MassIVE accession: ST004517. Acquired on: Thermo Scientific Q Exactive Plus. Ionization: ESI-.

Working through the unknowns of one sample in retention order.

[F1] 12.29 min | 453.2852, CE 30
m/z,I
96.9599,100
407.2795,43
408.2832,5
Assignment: The ion is C25H41O7-. A better scan would help confirm this. The spectrum may be mixed.

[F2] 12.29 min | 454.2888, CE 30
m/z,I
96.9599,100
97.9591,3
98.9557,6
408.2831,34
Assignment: The ion is C25H41O7-. The selected precursor is its M+1 isotope peak. The spectrum may be mixed.

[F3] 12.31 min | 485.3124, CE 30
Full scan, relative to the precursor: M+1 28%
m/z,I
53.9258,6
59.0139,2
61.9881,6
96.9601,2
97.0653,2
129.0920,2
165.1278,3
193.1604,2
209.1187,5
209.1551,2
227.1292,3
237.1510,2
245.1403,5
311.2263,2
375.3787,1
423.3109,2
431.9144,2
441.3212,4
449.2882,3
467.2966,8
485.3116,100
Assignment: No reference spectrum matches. No formula scored well. Precursor loses CO2 to 441.3212.

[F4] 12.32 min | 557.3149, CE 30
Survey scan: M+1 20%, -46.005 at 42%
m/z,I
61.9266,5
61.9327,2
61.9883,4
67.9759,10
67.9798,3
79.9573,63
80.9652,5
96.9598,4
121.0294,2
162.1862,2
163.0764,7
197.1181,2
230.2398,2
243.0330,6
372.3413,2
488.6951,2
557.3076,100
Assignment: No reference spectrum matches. Tentative formulas, best first: C29H49O8S-, score 0.36.

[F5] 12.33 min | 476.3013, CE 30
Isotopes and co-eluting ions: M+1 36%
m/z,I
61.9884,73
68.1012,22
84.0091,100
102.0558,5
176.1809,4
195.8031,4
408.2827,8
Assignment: Ion formula probably C27H42NO6-. Another ion of the same compound would help confirm this.

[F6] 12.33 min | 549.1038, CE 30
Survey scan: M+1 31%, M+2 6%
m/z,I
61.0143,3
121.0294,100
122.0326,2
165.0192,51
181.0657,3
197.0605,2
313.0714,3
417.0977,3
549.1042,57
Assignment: Tentatively O=C(O)c1ccc(C(=O)OCCOC(=O)c2ccc(C(=O)OCCOC(=O)c3ccc(C(=O)O)cc3)cc2)cc1 or a related isomer (C28H22O12, [M-H]-).
Ranked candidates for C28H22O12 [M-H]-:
0.38 O=C(O)c1ccc(C(=O)OCCOC(=O)c2ccc(C(=O)OCCOC(=O)c3ccc(C(=O)O)cc3)cc2)cc1
0.62 something else

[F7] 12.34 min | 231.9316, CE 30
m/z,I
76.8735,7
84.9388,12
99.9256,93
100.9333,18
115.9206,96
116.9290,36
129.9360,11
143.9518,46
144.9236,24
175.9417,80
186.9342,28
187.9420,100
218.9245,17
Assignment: Reads as inorganic or metal-containing ion.

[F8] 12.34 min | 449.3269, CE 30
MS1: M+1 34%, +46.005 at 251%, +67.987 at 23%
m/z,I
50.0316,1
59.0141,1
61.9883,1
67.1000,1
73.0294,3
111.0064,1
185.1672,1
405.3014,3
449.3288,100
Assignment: Ion formula probably C27H45O5-. A better scan would help confirm this.

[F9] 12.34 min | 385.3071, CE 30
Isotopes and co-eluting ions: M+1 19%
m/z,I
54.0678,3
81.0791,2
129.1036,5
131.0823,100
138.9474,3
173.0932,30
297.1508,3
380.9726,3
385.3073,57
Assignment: Fragments: 173.0932 C7H13N2O3-, 131.0823 C5H11N2O2-, 129.1036 C6H13N2O-. Likely 3-hydroxyhexadecanoyl ornithine, CCCCCCCCCCCCCC(O)CC(=O)NC(CCCN)C(=O)O or a close isomer (C21H42N2O4, [M-H]-). Class: Carboxylic acids and derivatives.
Ranked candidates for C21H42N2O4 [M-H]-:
0.50 3-hydroxyhexadecanoyl ornithine, CCCCCCCCCCCCCC(O)CC(=O)NC(CCCN)C(=O)O
0.50 something else

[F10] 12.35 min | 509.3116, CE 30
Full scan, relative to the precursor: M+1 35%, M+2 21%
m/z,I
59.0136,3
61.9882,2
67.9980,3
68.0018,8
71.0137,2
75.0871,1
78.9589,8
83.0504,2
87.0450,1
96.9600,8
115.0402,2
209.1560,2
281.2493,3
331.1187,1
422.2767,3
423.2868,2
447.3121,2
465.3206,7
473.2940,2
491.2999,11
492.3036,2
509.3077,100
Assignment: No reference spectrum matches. No formula scored well. Precursor loses H2O to 491.2999, CO2 to 465.3206.

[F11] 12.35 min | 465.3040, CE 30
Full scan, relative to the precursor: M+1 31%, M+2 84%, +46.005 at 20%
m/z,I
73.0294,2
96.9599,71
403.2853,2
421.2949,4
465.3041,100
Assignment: Likely cholesterol sulfate, CC(C)CCCC(C)C1CCC2C3CC=C4CC(OS(=O)(=O)O)CCC4(C)C3CCC12C or a close isomer (C27H46O4S, [M-H]-). Class: Steroids and steroid derivatives.
Ranked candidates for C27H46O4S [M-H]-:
0.41 cholesterol sulfate, CC(C)CCCC(C)C1CCC2C3CC=C4CC(OS(=O)(=O)O)CCC4(C)C3CCC12C
0.04 CC(CCC(C)(C)C)C1CCC2C3CC=C4CC(OS(=O)(=O)O)CCC4(C)C3CCC12C
0.03 CC(C)CCCC(C)C1CC2C3CC=C4CC(OS(=O)(=O)O)CCC4(C)C3CCC2(C)C1
0.03 CC(C)CCCC(C)C1CCC2C3CC=C4CCCC(OS(=O)(=O)O)C4(C)C3CCC12C
0.49 something else

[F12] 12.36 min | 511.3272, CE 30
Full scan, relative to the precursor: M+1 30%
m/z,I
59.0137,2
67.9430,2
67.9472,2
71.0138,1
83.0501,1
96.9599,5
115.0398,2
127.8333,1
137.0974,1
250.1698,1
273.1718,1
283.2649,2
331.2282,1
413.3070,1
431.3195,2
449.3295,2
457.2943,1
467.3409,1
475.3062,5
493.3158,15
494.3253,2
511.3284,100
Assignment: Fragments: 493.3158 C28H45O7-, 475.3062 C28H43O6-, 283.2649 C18H35O2-. Ion formula probably C28H47O8-.

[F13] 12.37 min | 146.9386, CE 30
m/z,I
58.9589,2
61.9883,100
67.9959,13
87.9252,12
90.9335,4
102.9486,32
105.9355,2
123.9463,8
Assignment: Reads as inorganic or metal-containing ion. The spectrum may be mixed.

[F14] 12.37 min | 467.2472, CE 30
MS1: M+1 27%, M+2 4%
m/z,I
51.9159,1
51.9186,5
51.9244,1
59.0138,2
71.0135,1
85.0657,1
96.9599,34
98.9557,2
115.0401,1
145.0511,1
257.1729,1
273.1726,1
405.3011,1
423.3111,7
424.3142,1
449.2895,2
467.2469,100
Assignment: Peaks explained: 96.9599 HO4S-, 59.0138 C2H3O2-. C25H39O6S-; most likely C25H40O6S as [M-H]-. No structure assigned.
Ranked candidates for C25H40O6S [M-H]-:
0.21 halisulfate 9, CC1CCC2C(=CCCC2(C)C)C1(C)CCC(CCCC1=CC(=O)OC1)COS(=O)(=O)O
0.04 CC1CCC2C(=CCCC2(C)C)C1(C)CCC(CCCC1=CCOC1=O)COS(=O)(=O)O
0.75 something else

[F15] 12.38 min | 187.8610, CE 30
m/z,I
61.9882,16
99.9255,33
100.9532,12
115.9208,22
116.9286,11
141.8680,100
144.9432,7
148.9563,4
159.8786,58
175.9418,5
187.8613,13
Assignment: Reads as inorganic or metal-containing ion.

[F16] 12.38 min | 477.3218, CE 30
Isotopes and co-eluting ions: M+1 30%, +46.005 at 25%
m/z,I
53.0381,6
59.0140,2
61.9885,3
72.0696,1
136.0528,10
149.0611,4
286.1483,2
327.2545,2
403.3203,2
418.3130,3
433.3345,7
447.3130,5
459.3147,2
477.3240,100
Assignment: Assigned ions: 403.3203 C26H43O3-, 327.2545 C19H35O4-, 149.0611 C9H9O2-, 59.0140 C2H3O2-. The ion is C28H45O6-.

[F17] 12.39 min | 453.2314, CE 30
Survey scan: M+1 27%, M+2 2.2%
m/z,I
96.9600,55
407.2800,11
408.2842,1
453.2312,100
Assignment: Ion formula probably C24H37O6S-. Another ion of the same compound would help confirm this.

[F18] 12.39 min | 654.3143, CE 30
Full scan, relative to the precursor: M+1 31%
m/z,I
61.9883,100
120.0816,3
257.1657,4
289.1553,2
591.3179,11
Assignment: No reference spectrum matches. No formula scored well.

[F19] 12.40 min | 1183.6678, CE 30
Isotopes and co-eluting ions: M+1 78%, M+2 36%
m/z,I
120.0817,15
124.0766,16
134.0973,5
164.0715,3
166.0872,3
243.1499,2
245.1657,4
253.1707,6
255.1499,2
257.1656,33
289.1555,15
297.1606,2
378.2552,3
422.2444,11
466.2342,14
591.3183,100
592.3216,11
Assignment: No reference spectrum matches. No formula scored well.

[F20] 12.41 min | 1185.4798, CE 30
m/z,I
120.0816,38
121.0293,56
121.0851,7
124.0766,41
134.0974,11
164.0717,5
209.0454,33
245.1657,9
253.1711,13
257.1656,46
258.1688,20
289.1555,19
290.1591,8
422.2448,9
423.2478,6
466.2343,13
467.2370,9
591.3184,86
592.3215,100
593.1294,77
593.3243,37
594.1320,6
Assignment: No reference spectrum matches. No formula scored well. The spectrum may be mixed.

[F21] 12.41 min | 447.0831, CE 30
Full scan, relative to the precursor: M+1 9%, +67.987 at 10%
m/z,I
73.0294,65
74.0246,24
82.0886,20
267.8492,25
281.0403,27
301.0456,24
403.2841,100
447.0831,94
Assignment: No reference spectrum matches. No formula scored well.

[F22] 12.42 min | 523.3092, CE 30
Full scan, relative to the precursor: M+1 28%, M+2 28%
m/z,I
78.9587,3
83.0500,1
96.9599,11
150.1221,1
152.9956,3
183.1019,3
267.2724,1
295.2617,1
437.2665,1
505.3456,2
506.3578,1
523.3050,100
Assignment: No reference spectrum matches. Tentative formulas, best first: C23H48N4O5PS-, score 0.70. If right, neutral C23H49N4O5PS, [M-H]-. If C23H48N4O5PS-: main product ions: 152.9956 C3H6O5P-, 78.9587 O3P-.
